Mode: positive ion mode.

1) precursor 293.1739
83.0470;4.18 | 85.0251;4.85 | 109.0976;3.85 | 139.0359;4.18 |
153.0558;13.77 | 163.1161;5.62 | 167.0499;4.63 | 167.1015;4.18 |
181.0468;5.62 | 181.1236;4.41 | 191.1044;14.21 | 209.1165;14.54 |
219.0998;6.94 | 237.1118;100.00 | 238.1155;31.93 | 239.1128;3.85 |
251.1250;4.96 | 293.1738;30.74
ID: Likely formula C17H24O4 ([M+H]+, ion C17H25O4+). This scan alone may not settle the call. Confidence 0.75. Retention 4.5 min.
Fragment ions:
m/z 209.1165 C12H17O3+
m/z 219.0998 C13H15O3+
m/z 237.1118 C13H17O4+
m/z 293.1738 C17H25O4+ precursor

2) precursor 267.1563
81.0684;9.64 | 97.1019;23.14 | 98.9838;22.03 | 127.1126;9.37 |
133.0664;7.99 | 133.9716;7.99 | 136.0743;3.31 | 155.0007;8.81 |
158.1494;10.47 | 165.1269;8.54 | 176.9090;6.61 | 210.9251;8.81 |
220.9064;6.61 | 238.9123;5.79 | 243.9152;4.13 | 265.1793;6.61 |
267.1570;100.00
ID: Ion formula probably C13H24NaO4+. Another ion of the same compound would help confirm this. Retention 4.4 min.

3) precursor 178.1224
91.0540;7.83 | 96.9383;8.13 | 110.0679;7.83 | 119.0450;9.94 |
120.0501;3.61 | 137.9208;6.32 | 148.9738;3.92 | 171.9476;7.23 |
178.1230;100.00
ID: Ion formula probably C11H16NO+. Retention 4.3 min.

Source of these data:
Mass spectrometer: maXis
Run type: blank
Title: AMG 500 09202016
Keywords: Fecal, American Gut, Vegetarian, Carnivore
